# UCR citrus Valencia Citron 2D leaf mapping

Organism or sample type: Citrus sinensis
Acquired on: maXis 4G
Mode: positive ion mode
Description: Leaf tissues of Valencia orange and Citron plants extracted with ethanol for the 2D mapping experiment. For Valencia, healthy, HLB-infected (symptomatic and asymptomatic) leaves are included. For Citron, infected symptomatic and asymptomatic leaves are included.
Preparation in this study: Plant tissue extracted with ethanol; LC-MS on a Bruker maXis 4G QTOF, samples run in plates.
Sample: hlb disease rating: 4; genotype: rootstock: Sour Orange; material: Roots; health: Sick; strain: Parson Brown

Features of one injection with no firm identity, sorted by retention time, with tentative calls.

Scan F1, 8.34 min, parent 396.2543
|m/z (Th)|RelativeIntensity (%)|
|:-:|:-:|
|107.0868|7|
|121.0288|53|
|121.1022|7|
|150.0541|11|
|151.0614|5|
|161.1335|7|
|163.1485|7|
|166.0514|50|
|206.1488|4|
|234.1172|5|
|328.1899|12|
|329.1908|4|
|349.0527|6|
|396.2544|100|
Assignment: Tentative composition C25H34NO3+. A better scan would help confirm this.

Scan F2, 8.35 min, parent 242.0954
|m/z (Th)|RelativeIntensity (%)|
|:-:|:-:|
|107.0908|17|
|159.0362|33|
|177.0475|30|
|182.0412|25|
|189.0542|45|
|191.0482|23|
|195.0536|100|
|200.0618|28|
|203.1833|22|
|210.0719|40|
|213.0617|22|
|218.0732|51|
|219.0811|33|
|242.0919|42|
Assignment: Formula: undetermined. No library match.

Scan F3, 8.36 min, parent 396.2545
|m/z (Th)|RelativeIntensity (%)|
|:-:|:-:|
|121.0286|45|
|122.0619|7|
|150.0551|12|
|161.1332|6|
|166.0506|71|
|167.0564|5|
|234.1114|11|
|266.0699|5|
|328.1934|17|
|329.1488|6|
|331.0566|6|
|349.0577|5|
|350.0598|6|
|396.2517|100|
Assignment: Likely formula C25H33NO3 ([M+H]+, ion C25H34NO3+). A better scan would help confirm this. (p = 0.76).
Fragment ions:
- 121.0286 = C7H5O2+
- 150.0551 = C8H8NO2+
- 161.1332 = C12H17+
- 166.0506 = C8H8NO3+
- 396.2517 = C25H34NO3+ precursor

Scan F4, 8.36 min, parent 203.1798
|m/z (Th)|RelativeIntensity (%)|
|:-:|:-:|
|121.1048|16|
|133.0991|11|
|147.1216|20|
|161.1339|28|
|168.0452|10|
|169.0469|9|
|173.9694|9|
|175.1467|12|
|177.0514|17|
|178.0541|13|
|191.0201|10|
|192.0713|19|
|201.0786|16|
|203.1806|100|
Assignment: Composition C15H23+; not identified further. A better scan would help confirm this.

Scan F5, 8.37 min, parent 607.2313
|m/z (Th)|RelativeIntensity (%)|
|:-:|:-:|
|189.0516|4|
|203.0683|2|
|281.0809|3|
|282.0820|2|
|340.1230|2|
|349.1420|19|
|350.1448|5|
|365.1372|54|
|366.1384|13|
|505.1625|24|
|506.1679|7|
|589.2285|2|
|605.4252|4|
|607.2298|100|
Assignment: Tentative composition C35H36NaO8+. (p = 0.68).
Fragment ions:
- 189.0516 = C9H10NaO3+
- 203.0683 = C10H12NaO3+
- 281.0809 = C17H13O4+
- 349.1420 = C20H22NaO4+
- 365.1372 = C20H22NaO5+
- 505.1625 = C30H26NaO6+ loss of C5H10O2
- 607.2298 = C35H36NaO8+ precursor

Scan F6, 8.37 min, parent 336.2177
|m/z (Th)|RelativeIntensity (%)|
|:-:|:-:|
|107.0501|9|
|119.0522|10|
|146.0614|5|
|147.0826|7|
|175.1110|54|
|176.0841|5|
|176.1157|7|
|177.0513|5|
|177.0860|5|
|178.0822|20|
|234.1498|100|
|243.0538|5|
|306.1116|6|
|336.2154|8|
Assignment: Tentative composition C19H30NO4+. (p = 0.85).
Fragment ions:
- 107.0501 = C7H7O+
- 234.1498 = C14H20NO2+ loss of C5H10O2
- 336.2154 = C19H30NO4+ precursor

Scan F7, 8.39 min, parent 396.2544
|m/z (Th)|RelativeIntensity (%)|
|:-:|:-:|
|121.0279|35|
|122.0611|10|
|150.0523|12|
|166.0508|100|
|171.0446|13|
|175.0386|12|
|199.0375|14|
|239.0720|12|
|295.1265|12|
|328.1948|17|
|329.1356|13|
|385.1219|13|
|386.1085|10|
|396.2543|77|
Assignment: Likely formula C25H33NO3 ([M+H]+, ion C25H34NO3+). (p = 0.77).
Fragment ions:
- 121.0279 = C7H5O2+
- 122.0611 = C7H8NO+
- 166.0508 = C8H8NO3+
- 171.0446 = C11H7O2+
- 175.0386 = C10H7O3+
- 396.2543 = C25H34NO3+ precursor

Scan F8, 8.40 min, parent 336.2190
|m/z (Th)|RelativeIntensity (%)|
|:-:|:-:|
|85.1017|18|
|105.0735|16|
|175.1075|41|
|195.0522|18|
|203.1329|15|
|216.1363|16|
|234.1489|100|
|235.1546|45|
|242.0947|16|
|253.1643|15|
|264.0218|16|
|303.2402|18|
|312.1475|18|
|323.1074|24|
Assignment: Composition C19H30NO4+; not identified further. A better scan would help confirm this. Much of the strong signal is not assigned to this ion.

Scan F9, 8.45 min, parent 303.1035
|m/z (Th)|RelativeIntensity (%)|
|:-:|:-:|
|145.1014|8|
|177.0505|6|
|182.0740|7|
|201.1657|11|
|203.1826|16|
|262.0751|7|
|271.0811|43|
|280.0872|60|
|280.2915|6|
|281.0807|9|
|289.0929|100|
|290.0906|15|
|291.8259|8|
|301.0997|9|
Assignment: Reads as metal adduct ion. (p = 0.60)

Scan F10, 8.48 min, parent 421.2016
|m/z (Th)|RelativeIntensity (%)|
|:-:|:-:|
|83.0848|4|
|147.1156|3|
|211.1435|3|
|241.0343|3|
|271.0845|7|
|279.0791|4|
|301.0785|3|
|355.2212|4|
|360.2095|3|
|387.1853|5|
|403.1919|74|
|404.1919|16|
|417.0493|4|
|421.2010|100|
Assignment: Tentative composition C24H30NaO5+. A better scan would help confirm this.

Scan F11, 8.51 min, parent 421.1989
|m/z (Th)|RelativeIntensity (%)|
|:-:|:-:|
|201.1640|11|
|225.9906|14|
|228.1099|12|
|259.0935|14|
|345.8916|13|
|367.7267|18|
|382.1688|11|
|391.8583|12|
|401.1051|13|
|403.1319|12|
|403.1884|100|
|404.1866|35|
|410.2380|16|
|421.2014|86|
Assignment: Tentative composition C24H30NaO5+. A better scan would help confirm this.

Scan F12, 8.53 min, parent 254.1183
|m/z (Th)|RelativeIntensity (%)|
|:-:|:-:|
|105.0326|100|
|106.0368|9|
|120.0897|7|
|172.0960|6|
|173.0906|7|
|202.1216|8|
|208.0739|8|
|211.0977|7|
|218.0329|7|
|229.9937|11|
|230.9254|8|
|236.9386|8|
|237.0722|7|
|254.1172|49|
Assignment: Tentative composition C16H16NO2+. A better scan would help confirm this.

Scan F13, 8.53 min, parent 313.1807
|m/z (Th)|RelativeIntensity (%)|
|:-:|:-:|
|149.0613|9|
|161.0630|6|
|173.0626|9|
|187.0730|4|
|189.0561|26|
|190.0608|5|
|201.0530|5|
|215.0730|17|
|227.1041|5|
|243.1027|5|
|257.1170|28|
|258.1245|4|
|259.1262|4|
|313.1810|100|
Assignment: Likely formula C20H24O3 ([M+H]+, ion C20H25O3+).

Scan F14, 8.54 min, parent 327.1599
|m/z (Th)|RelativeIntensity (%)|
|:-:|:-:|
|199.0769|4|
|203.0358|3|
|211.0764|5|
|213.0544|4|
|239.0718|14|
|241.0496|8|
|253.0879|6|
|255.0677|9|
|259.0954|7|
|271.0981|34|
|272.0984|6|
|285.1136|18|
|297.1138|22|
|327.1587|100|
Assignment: Likely formula C20H22O4 ([M+H]+, ion C20H23O4+).

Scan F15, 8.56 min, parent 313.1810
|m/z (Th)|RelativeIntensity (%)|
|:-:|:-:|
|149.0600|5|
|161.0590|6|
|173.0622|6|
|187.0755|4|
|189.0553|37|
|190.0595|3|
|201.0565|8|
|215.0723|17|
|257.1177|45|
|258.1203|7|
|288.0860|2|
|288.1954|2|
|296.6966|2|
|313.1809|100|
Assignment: Composition C20H25O3+; not identified further. A better scan would help confirm this. (p = 0.92).
Fragment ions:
- 149.0600 = C9H9O2+ loss of C11H16O
- 161.0590 = C10H9O2+ loss of C10H16O
- 187.0755 = C12H11O2+ loss of C8H14O
- 189.0553 = C11H9O3+ loss of C9H16
- 257.1177 = C16H17O3+ loss of C4H8
- 313.1809 = C20H25O3+ precursor

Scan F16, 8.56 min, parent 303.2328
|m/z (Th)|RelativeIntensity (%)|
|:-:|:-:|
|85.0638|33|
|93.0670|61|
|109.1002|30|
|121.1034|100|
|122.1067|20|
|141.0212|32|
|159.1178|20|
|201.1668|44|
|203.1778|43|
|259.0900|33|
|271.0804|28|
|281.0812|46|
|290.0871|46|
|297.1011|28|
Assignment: Tentative composition C20H31O2+. Much of the strong signal is not assigned to this ion.

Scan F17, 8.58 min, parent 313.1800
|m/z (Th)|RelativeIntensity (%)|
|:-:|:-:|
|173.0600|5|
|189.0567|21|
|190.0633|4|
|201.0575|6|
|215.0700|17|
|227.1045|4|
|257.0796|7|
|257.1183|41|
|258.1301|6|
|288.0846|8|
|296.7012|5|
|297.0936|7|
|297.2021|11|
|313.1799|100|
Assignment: Tentative composition C20H25O3+.

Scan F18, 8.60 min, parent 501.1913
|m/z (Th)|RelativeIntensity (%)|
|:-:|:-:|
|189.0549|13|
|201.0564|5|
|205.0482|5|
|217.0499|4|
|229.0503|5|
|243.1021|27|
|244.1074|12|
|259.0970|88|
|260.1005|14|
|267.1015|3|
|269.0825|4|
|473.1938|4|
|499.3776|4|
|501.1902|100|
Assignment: Tentative composition C30H29O7+. (p = 0.53).
Fragment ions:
- 189.0549 = C11H9O3+
- 217.0499 = C12H9O4+
- 229.0503 = C13H9O4+
- 243.1021 = C15H15O3+
- 259.0970 = C15H15O4+
- 501.1902 = C30H29O7+ precursor

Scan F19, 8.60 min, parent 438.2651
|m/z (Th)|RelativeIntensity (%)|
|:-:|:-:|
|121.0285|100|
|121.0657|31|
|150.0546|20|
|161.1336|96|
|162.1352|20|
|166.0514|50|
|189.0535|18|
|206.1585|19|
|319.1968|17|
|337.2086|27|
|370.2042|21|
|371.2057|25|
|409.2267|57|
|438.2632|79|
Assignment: Tentative composition C27H36NO4+.

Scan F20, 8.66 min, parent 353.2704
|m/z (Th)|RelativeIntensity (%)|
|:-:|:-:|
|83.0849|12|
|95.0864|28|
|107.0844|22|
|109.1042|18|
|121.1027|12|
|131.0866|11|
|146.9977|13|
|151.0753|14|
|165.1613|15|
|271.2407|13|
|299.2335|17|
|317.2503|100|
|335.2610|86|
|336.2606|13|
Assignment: Composition C21H37O4+; not identified further. A better scan would help confirm this.

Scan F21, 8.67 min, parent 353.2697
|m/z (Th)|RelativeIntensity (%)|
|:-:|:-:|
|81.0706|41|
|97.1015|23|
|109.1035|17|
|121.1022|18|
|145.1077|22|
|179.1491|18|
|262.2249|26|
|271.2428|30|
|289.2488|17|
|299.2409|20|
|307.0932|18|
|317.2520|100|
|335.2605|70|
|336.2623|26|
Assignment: Tentative composition C21H37O4+. Much of the strong signal is not assigned to this ion.

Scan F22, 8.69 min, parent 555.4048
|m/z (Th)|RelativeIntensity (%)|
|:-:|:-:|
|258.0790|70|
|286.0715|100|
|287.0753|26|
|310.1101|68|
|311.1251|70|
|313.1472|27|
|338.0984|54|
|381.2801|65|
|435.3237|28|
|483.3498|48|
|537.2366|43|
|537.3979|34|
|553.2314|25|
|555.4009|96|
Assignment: Formula: undetermined. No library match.

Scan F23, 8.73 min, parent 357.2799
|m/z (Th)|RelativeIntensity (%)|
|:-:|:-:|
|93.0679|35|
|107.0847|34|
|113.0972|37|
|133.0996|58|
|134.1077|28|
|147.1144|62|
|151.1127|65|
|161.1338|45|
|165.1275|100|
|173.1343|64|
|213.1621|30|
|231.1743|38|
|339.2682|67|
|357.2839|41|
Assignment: Tentative composition C24H37O2+. A better scan would help confirm this.

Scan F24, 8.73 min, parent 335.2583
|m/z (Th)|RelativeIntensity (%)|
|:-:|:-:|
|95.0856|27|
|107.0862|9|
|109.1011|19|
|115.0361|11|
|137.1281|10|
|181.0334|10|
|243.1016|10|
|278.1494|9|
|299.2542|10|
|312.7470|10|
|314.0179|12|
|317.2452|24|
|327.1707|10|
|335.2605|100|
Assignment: Tentative composition C21H35O3+.

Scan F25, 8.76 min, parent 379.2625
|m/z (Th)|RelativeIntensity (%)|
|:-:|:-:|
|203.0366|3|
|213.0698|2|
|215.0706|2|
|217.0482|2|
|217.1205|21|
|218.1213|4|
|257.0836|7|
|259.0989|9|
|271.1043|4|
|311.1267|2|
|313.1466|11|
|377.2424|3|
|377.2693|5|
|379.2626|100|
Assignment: Composition C24H36NaO2+; not identified further. This ion alone may not settle the call.

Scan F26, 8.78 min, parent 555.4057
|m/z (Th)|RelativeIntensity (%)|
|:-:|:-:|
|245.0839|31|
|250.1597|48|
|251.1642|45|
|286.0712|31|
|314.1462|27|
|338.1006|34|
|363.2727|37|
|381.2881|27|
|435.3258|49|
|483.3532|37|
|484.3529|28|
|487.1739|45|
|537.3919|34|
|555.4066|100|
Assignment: Composition C35H55O5+; not identified further.

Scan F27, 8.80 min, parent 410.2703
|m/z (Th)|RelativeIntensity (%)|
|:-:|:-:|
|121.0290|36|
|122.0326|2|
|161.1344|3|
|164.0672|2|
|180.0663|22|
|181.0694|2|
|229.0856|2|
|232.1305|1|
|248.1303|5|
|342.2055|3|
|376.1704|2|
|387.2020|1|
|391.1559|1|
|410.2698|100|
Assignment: Ranked ion formulas (unconfirmed): C26H36NO3+ (score 0.76, explains 42%). If right, neutral C26H35NO3, [M+H]+. Under C26H36NO3+: assigned ions: 229.0856 C14H13O3+, 180.0663 C9H10NO3+, 121.0290 C7H5O2+. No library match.

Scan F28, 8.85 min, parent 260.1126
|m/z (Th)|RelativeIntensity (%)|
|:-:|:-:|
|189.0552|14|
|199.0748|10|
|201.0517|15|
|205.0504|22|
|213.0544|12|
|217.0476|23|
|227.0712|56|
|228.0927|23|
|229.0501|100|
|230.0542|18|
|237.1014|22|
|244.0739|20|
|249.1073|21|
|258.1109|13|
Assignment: Probably not a sample metabolite as such: calcium adduct ion, CaC11H24O2S+. (p = 0.57)

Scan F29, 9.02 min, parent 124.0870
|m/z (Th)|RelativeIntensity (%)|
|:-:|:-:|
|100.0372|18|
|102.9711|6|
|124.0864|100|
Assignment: Tentative composition C6H10N3+. A better scan would help confirm this.
